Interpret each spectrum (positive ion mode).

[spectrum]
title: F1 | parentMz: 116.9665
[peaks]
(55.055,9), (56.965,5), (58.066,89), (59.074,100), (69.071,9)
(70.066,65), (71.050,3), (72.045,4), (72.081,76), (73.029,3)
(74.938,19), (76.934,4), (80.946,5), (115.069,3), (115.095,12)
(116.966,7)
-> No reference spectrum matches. Formula: undetermined. Retention 1.2 min.

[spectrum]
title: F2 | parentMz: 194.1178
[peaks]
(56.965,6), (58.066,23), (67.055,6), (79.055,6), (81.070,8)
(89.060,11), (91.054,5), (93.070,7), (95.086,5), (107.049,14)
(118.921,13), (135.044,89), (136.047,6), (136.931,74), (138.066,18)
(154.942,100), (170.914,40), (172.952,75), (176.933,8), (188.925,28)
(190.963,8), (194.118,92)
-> Ion C11H16NO2+, likely [M+H]+ of C11H15NO2; structure open. Much of the strong signal is not assigned to this ion. Retention 1.2 min.

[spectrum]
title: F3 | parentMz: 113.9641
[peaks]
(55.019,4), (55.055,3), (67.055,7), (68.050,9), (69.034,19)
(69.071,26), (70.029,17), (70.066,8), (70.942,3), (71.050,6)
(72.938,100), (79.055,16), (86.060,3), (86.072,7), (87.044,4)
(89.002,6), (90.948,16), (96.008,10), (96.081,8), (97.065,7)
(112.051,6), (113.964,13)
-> Probably not a sample metabolite as such: iron adduct ion, FeC2H4NO+. This scan alone may not settle the call. Retention 1.2 min.

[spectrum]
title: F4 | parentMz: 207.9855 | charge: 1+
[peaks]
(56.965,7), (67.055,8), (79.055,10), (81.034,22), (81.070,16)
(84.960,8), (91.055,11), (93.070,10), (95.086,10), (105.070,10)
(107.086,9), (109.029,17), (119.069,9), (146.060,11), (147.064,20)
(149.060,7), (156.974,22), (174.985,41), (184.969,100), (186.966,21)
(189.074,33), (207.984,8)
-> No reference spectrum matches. Formula: undetermined. Retention 1.2 min.

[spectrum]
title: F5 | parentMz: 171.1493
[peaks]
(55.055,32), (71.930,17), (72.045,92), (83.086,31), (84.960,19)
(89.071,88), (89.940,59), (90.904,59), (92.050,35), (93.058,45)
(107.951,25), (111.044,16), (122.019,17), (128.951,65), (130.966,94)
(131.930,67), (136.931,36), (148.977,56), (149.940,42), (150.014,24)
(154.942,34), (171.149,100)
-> Best ion formula, uncertain: C9H19N2O+. This scan alone may not settle the call. Retention 1.2 min.

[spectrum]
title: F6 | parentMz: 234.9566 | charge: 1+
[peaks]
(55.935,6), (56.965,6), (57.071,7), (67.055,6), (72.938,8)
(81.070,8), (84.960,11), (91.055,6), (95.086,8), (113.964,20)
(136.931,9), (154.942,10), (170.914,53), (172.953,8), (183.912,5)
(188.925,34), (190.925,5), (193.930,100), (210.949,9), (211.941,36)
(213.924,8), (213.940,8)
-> Reads as inorganic or metal-containing ion. Retention 1.3 min.

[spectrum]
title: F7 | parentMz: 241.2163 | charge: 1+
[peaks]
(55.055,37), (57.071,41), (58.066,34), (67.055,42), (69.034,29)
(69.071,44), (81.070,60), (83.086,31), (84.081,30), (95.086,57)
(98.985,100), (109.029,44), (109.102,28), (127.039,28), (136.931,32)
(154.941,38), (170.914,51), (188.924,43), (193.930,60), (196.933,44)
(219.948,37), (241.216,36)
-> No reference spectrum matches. Formula: undetermined. Small ions: 109.102 C8H13+, 95.086 C7H11+, 83.086 C6H11+, 81.070 C6H9+, 69.071 C5H9+, 69.034 C4H5O+, 67.055 C5H7+, 57.071 C4H9+, 55.055 C4H7+. Retention 1.2 min.

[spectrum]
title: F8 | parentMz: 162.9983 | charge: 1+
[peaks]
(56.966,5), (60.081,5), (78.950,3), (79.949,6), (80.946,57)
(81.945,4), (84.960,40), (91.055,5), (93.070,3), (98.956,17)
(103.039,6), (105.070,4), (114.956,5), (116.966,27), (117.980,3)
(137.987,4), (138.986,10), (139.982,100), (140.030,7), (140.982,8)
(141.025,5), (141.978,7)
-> Reads as inorganic or metal-containing ion. Retention 1.3 min.

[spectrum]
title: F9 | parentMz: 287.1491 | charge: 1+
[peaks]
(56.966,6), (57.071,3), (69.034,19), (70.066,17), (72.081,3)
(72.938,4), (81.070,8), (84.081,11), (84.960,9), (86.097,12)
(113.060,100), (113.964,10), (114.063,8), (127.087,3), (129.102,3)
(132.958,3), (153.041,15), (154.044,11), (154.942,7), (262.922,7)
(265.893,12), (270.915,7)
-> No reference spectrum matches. Formula candidates: C15H19N4O2+ (score 0.17, explains 55%). Small ions: 113.060 C6H9O2+, 86.097 C5H12N+, 84.081 C5H10N+, 81.070 C6H9+, 70.066 C4H8N+, 69.034 C4H5O+. Retention 1.2 min.

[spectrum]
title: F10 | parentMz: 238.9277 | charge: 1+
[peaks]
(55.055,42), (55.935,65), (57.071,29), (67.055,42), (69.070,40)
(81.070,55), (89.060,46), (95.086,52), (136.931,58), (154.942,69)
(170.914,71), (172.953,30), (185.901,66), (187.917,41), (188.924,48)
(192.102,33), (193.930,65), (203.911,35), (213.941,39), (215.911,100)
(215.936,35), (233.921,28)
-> Reads as inorganic or metal-containing ion. Retention 1.2 min.

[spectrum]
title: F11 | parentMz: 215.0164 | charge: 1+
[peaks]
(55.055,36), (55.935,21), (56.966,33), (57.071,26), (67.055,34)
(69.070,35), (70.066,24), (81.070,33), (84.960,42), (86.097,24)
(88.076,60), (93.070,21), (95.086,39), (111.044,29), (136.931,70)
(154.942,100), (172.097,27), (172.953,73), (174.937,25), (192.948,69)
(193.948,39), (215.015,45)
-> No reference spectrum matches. Formula: undetermined. Retention 1.3 min.

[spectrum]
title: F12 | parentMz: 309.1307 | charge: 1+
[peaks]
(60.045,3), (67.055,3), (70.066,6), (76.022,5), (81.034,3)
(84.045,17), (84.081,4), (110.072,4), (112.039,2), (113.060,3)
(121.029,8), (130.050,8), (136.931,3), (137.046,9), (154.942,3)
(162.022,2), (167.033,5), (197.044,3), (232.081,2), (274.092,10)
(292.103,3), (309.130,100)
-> Best ion formula, uncertain: C11H21N2O8+. Retention 1.2 min.
Assigned peaks: 60.045 C2H6NO+; 67.055 C5H7+; 70.066 C4H8N+; 81.034 C5H5O+; 84.045 C4H6NO+; 84.081 C5H10N+; 112.039 C5H6NO2+ loss of C6H15NO6; 113.060 C6H9O2+ loss of C5H12N2O6; 121.029 C7H5O2+ loss of C4H16N2O6; 130.050 C5H8NO3+ loss of C6H13NO5; 137.046 C4H9O5+ loss of C7H12N2O3; 167.033 C8H7O4+ loss of C3H14N2O4; 197.044 C9H9O5+ loss of C2H12N2O3; 232.081 C9H14NO6+ loss of C2H7NO2; 274.092 C11H16NO7+ loss of H2O + NH3; 292.103 C11H18NO8+ loss of NH3; 309.130 C11H21N2O8+ (precursor)
Structure candidates, most likely first: 5-N-Acetyl-2-deoxy-2,3-didehydro-neuraminic acid, CC(=O)NC1C(O)C=C(C(=O)O)OC1C(O)C(O)CO as [M+NH4]+: 0.09; CC(=O)NC1C(O)CC(O)(C(=O)O)OC1C(O)C(O)CN as [M+H]+: 0.07; something else: 0.84

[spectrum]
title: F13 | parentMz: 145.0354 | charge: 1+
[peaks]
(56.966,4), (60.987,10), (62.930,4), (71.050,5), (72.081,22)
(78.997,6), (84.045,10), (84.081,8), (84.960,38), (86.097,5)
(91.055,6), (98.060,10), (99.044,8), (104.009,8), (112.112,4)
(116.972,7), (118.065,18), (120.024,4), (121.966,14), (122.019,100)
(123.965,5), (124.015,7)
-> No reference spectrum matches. Formula: undetermined. Small ions: 99.044 C5H7O2+. Retention 1.2 min.

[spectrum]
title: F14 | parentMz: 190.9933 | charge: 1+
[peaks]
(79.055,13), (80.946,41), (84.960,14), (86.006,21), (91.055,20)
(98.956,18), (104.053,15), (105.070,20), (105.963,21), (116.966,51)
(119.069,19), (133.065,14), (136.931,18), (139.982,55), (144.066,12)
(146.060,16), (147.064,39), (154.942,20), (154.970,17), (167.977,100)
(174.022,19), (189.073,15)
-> Reads as inorganic or metal-containing ion. This scan alone may not settle the call. Retention 1.2 min.

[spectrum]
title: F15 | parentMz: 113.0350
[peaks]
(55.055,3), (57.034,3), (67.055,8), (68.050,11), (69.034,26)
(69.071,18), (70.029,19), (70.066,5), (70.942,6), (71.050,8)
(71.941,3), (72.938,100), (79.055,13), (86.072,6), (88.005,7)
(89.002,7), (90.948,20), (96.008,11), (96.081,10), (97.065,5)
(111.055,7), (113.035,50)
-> Best ion formula, uncertain: C4H5N2O2+. This scan alone may not settle the call. Retention 1.2 min.

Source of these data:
Species: Mus musculus
Acquired on: Q Exactive
Method: C8 column, positive mode, Q Exactive
Material: heart slices
Latitude and longitude as deposited: 35.19 N, 97.44 W
Extract: methanol-water (1:1)
Project: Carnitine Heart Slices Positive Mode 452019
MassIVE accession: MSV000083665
